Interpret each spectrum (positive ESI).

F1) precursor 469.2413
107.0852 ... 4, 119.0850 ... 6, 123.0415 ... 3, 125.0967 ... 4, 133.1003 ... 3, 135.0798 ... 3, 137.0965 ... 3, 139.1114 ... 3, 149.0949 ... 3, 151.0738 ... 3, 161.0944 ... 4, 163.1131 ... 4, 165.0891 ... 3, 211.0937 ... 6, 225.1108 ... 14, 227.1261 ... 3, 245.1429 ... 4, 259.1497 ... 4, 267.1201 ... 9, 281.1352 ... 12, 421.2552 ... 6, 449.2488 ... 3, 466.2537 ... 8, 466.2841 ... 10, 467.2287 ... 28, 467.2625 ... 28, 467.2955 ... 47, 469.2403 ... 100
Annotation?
Ion formula probably C22H38NaO9+. This ion alone may not settle the call. Observed at 5.6 min.

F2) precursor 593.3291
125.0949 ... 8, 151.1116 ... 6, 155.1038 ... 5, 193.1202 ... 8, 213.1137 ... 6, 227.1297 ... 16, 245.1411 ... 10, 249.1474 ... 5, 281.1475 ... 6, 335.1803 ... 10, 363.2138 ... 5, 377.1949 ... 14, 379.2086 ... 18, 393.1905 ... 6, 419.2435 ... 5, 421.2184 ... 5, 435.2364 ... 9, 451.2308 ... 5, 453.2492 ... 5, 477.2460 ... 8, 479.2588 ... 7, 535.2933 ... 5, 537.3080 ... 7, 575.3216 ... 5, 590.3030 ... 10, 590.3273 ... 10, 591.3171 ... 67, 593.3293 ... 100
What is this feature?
Ion formula probably C30H50NaO10+. This scan alone may not settle the call. Observed at 5.6 min.

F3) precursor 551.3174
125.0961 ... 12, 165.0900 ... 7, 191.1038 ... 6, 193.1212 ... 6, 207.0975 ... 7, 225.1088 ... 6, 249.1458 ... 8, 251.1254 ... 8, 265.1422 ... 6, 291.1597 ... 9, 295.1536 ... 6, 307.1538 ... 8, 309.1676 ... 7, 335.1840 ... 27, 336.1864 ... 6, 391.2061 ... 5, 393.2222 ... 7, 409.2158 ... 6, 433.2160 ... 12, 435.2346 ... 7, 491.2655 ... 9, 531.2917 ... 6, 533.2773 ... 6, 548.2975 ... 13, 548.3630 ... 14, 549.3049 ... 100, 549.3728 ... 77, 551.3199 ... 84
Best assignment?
Ion formula probably C28H48NaO9+. Observed at 5.6 min.

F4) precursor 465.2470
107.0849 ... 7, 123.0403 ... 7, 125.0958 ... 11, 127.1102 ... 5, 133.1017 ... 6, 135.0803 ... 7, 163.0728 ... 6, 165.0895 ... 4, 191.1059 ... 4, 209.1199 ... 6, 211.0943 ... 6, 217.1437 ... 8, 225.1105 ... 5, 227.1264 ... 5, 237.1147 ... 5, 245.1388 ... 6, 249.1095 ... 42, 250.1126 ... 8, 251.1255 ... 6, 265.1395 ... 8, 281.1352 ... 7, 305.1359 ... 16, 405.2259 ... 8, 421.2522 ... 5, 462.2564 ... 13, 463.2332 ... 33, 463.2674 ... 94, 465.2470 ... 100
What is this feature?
By mass alone: 135.0803 C9H11O+, 125.0958 C8H13O+, 107.0849 C8H11+. Observed at 5.7 min.

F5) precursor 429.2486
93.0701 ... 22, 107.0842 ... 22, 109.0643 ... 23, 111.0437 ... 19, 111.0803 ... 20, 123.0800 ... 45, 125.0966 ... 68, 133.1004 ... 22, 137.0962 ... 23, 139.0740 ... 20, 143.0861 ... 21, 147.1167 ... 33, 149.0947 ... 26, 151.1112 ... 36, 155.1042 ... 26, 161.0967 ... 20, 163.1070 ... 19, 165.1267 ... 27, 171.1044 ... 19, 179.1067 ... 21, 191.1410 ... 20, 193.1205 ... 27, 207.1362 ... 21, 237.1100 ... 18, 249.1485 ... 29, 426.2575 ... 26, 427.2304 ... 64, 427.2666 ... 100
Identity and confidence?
Ion formula probably C22H37O8+. This scan alone may not settle the call. Confidence 0.71. Observed at 5.7 min.
Peak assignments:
  93.0701 C7H9+
  109.0643 C7H9O+
  111.0437 C6H7O2+
  111.0803 C7H11O+
  123.0800 C8H11O+
  125.0966 C8H13O+
  133.1004 C10H13+
  137.0962 C9H13O+
  143.0861 C11H11+
  147.1167 C11H15+
  151.1112 C10H15O+
  161.0967 C11H13O+
  165.1267 C11H17O+
  179.1067 C11H15O2+
  249.1485 C15H21O3+

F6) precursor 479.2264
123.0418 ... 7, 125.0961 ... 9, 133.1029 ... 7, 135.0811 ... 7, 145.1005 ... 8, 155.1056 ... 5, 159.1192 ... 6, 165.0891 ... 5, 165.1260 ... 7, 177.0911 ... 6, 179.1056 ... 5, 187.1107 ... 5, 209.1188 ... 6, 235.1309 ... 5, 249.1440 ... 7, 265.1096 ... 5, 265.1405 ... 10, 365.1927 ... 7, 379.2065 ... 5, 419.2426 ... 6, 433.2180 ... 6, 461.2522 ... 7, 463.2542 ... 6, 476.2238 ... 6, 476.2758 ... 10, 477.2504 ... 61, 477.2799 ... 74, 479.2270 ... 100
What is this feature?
By mass alone: 125.0961 C8H13O+. Observed at 5.7 min.

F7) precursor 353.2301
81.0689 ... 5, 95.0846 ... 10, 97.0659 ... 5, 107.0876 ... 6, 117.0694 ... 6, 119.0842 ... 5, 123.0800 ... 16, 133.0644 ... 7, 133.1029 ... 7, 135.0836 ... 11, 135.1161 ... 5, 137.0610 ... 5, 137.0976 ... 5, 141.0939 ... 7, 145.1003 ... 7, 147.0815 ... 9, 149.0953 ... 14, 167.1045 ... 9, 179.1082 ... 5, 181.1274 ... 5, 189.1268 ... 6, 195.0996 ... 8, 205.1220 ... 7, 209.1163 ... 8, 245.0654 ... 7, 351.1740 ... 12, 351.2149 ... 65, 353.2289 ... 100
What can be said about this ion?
Ion formula probably C18H34NaO5+. This scan alone may not settle the call. Observed at 5.7 min.

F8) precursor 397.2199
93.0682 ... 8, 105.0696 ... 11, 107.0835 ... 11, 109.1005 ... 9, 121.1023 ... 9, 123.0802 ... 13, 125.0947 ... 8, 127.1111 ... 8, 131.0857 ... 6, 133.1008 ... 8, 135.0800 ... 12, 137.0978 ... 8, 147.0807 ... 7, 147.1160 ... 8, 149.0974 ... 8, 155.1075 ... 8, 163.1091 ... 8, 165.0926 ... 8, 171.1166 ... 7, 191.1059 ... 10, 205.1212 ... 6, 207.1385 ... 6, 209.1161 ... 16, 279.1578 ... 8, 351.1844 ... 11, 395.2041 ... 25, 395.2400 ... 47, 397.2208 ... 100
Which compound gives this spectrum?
By mass alone: 171.1166 C13H15+, 135.0800 C9H11O+, 133.1008 C10H13+, 131.0857 C10H11+, 127.1111 C8H15O+, 123.0802 C8H11O+, 105.0696 C8H9+. Observed at 5.7 min.

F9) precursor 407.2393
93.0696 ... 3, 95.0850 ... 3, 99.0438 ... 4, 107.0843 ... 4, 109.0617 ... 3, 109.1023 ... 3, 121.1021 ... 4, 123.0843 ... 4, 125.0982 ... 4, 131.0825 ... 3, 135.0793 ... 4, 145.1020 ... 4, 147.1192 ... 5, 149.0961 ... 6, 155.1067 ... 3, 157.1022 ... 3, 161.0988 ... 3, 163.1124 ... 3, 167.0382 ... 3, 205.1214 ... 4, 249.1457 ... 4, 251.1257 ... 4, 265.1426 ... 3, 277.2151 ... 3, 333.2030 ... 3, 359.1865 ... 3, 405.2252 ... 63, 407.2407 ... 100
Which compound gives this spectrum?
Ion formula probably C21H36NaO6+. This scan alone may not settle the call. Observed at 5.7 min.

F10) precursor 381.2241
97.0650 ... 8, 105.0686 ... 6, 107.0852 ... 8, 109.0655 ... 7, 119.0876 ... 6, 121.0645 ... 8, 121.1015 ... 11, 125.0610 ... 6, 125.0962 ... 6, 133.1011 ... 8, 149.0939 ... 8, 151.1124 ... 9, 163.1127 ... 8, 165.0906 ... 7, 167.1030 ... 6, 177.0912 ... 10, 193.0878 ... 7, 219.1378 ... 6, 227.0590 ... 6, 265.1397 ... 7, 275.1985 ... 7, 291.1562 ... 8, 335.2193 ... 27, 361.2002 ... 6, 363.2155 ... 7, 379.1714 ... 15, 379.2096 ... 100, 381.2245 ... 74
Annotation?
Neutral losses: CH2O2 to 335.2193. By mass alone: 133.1011 C10H13+, 125.0962 C8H13O+, 121.1015 C9H13+, 121.0645 C8H9O+, 107.0852 C8H11+, 97.0650 C6H9O+. Observed at 5.7 min.

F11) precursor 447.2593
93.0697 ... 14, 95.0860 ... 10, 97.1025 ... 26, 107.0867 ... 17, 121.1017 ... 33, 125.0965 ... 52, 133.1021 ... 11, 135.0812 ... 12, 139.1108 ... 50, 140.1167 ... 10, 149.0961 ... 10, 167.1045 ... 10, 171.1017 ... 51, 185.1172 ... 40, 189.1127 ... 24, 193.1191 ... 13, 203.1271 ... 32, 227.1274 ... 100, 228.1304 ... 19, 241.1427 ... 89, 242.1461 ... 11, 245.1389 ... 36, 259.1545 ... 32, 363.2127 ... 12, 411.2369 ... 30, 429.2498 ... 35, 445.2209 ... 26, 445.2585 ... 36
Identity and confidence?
Ion formula probably C22H39O9+. Observed at 5.7 min.
Peak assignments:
  93.0697 C7H9+
  95.0860 C7H11+
  121.1017 C9H13+
  125.0965 C8H13O+
  135.0812 C9H11O+
  139.1108 C9H15O+
  149.0961 C10H13O+
  171.1017 C9H15O3+
  185.1172 C10H17O3+
  189.1127 C9H17O4+
  203.1271 C10H19O4+
  227.1274 C12H19O4+
  241.1427 C13H21O4+
  245.1389 C12H21O5+
  259.1545 C13H23O5+
  411.2369 C22H35O7+ loss of 2 H2O

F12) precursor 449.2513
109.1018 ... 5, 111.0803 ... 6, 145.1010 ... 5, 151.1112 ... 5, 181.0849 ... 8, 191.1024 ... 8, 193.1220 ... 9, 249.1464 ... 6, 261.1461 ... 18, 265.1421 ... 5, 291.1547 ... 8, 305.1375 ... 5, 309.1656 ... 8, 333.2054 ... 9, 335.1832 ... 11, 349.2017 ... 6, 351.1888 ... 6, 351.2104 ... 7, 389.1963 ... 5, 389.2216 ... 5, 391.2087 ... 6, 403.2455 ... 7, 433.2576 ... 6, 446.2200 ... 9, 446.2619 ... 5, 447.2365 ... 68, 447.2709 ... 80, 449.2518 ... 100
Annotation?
By mass alone: 151.1112 C10H15O+, 145.1010 C11H13+, 111.0803 C7H11O+. Observed at 5.8 min.

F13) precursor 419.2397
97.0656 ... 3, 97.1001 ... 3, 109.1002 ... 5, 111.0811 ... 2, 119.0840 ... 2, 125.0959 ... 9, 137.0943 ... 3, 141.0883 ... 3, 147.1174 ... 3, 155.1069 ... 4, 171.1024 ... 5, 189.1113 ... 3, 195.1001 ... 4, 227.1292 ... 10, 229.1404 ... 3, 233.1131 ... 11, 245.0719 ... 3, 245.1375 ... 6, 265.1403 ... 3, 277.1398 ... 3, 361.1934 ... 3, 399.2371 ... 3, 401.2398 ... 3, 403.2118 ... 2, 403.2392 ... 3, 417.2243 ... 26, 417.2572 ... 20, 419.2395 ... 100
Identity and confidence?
Ion formula probably C22H36NaO6+. This scan alone may not settle the call. Observed at 5.8 min.

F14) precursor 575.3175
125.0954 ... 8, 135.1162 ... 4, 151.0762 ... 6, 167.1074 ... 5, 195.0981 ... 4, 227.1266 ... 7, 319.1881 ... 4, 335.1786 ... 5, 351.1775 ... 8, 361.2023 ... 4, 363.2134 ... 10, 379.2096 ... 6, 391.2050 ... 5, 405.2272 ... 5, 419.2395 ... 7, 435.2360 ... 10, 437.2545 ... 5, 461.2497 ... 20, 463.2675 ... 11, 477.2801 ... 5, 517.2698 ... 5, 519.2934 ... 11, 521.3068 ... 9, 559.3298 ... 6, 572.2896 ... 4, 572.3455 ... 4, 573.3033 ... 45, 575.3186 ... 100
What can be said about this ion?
Ion formula probably C30H48NaO9+. This scan alone may not settle the call. Confidence 0.74. Observed at 5.8 min.
Peak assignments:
  125.0954 C8H13O+
  135.1162 C10H15+
  167.1074 C10H15O2+
  195.0981 C9H16NaO3+
  227.1266 C12H19O4+
  319.1881 C17H28NaO4+
  351.1775 C17H28NaO6+
  363.2134 C19H32NaO5+
  379.2096 C19H32NaO6+
  405.2272 C23H33O6+
  419.2395 C22H36NaO6+
  461.2497 C24H38NaO7+
  463.2675 C26H39O7+
  521.3068 C27H46NaO8+ loss of C3H2O
  575.3186 C30H48NaO9+ precursor

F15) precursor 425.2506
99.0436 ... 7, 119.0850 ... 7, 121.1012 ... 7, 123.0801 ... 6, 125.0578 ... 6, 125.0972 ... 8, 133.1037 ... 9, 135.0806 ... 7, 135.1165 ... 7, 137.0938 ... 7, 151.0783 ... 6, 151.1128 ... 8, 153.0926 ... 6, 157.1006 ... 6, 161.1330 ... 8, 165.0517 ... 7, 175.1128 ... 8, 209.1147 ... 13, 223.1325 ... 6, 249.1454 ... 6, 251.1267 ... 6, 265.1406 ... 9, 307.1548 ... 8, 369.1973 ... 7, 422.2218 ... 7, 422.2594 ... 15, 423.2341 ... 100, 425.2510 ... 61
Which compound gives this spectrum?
Ion formula probably C21H38NaO7+. This ion alone may not settle the call. Observed at 5.8 min.

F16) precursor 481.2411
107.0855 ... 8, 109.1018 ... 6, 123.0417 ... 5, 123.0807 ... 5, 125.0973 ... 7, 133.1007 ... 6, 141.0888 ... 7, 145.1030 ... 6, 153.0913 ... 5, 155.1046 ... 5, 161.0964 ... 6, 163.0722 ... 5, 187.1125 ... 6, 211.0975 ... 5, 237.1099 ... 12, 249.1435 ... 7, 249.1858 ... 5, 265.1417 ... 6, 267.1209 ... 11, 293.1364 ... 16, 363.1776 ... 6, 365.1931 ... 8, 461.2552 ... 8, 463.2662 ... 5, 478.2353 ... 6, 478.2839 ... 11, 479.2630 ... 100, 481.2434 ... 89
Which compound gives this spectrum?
By mass alone: 153.0913 C9H13O2+, 133.1007 C10H13+, 123.0807 C8H11O+, 107.0855 C8H11+. Observed at 5.8 min.

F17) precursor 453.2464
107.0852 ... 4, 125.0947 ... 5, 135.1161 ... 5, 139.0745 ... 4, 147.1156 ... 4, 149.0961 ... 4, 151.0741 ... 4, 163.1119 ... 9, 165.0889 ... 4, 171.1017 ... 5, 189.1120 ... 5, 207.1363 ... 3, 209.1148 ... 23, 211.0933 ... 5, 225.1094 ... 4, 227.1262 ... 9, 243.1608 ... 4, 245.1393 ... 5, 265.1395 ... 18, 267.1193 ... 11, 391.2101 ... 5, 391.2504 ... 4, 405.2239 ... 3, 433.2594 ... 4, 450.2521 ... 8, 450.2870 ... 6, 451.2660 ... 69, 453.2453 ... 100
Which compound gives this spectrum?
By mass alone: 171.1017 C9H15O3+, 163.1119 C11H15O+, 149.0961 C10H13O+, 107.0852 C8H11+. Observed at 5.8 min.

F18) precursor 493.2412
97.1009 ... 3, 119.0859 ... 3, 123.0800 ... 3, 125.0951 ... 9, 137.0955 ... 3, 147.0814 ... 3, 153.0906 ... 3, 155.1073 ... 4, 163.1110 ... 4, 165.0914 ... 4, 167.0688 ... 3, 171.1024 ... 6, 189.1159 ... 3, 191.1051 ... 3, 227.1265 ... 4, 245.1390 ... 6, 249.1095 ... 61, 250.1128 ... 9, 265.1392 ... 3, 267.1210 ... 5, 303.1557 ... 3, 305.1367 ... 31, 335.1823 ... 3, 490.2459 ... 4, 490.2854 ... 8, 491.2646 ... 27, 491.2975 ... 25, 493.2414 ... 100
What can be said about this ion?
Ion formula probably C24H38NaO9+. This scan alone may not settle the call. Observed at 5.8 min.

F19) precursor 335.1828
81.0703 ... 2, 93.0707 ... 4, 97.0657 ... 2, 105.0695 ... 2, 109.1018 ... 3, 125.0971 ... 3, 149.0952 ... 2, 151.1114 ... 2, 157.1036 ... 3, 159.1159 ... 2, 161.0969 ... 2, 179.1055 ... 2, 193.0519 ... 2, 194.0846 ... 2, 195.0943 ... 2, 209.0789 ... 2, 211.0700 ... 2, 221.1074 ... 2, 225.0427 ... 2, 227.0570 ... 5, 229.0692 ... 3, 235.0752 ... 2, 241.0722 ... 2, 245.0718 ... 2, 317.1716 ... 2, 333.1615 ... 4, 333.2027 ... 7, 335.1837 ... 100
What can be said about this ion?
Ion formula probably C17H28NaO5+. This scan alone may not settle the call. Observed at 5.9 min.

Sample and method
Organism: Homo sapiens
Acquired on: maXis
Preparation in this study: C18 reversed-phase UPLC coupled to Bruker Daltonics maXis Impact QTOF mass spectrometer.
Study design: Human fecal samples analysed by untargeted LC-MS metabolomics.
This injection: method: C18 reversed-phase UPLC, Bruker maXis Impact QTOF; material: feces
Project: ONR - Human- QTOF
Tags: human, fecal
